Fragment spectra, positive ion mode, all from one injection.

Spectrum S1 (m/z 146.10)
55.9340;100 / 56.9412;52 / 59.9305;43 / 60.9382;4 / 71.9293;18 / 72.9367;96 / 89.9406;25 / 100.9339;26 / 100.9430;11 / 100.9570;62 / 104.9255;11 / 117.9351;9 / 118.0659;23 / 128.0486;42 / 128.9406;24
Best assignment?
Likely inorganic or metal-containing ion. Retention 6.4 min.

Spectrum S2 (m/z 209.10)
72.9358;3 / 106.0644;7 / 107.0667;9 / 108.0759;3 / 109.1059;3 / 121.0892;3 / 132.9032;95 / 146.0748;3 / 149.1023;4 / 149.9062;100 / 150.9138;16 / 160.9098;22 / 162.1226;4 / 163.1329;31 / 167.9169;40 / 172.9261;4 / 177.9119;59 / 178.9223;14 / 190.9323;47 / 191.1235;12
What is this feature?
Likely inorganic or metal-containing ion. The spectrum may be mixed. Retention 6.4 min.

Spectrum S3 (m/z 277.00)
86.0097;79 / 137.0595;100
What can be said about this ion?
Likely inorganic or metal-containing ion. A better scan would help confirm this. Retention 6.4 min.

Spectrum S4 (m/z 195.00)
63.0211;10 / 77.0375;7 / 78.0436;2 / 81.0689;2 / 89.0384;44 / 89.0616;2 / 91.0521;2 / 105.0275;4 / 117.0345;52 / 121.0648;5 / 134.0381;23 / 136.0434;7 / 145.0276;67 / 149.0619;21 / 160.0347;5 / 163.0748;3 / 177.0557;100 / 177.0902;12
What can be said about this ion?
Unassigned. Retention 6.4 min.

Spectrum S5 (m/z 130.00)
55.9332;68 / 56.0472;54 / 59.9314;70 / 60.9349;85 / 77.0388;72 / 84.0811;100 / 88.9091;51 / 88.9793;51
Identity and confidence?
Likely inorganic or metal-containing ion. Retention 6.4 min.

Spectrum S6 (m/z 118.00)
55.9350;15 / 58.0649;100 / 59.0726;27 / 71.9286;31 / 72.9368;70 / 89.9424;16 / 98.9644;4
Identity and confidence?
Likely inorganic or metal-containing ion. Retention 6.4 min.

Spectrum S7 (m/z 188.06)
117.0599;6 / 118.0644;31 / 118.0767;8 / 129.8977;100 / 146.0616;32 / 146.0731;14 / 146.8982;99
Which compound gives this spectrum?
Likely inorganic or metal-containing ion. A better scan would help confirm this. Retention 6.4 min.

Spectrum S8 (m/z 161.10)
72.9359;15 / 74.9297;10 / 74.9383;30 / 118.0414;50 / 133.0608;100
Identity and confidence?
Likely inorganic or metal-containing ion. A better scan would help confirm this. Retention 6.4 min.

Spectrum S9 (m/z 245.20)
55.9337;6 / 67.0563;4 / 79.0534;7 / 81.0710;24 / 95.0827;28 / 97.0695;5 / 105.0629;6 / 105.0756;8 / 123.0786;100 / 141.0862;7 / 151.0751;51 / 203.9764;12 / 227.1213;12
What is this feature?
Likely inorganic or metal-containing ion. A better scan would help confirm this. Retention 6.4 min.

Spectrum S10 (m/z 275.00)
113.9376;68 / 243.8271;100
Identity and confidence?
Likely inorganic or metal-containing ion. A better scan would help confirm this. Retention 6.4 min.

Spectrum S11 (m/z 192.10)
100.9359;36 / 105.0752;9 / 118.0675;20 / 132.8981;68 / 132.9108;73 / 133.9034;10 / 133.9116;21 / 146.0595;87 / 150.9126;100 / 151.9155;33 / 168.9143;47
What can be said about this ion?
Likely inorganic or metal-containing ion. A better scan would help confirm this. Retention 6.4 min.

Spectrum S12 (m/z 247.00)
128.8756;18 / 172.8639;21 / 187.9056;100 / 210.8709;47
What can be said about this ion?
Likely inorganic or metal-containing ion. Retention 6.4 min.

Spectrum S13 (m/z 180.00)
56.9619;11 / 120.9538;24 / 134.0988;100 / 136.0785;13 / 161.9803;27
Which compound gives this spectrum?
Likely inorganic or metal-containing ion. A better scan would help confirm this. Retention 6.4 min.

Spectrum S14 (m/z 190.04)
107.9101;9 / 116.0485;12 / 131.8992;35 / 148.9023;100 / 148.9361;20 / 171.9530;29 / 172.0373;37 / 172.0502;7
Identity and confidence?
Likely inorganic or metal-containing ion. A better scan would help confirm this. Retention 6.4 min.

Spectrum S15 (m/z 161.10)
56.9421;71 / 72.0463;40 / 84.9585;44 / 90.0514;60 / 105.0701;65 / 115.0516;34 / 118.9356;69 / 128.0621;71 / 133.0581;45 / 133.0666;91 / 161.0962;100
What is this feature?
Likely inorganic or metal-containing ion. A better scan would help confirm this. Retention 6.4 min.

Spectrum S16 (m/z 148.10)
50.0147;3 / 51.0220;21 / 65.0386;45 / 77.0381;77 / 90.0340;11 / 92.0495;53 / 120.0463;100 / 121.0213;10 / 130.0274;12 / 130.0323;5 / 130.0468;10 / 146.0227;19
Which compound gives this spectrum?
Likely inorganic or metal-containing ion. A better scan would help confirm this. Retention 6.4 min.

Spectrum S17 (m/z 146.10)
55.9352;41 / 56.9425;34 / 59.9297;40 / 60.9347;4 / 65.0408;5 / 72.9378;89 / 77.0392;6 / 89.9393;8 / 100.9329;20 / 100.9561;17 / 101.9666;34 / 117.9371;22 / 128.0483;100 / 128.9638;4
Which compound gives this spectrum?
Likely inorganic or metal-containing ion. Retention 6.4 min.

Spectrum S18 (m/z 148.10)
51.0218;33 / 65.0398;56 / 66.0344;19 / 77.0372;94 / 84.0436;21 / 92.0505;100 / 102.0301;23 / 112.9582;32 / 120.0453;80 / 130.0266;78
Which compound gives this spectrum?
Likely inorganic or metal-containing ion. A better scan would help confirm this. Retention 6.4 min.

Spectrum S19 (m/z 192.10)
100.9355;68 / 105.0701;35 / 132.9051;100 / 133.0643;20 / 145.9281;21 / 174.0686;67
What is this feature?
Likely inorganic or metal-containing ion. A better scan would help confirm this. Retention 6.4 min.

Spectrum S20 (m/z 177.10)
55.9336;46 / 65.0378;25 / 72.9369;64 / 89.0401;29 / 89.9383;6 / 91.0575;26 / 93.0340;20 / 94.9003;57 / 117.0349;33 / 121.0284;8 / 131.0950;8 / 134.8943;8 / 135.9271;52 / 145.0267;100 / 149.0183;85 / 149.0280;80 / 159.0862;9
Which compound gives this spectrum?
Likely inorganic or metal-containing ion. A better scan would help confirm this. Retention 6.4 min.

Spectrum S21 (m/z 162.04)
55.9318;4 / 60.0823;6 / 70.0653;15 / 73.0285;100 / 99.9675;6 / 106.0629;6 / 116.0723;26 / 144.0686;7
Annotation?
Small ions: 73.0285 C3H5O2+. Retention 6.4 min.

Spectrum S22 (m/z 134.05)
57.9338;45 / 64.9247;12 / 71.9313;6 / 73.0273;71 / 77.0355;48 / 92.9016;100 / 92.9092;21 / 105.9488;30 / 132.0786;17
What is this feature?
Likely inorganic or metal-containing ion. A better scan would help confirm this. Retention 6.4 min.

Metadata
Species: Mus musculus
Mass spectrometer: ABI Sciex 5600 TripleTOF
Preparation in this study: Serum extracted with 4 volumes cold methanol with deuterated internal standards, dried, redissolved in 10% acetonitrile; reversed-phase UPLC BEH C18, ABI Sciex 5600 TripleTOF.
Genotype: Ahr knockout (Ahr-/-)
Material: serum
Treatment: none (chow diet)
Sample: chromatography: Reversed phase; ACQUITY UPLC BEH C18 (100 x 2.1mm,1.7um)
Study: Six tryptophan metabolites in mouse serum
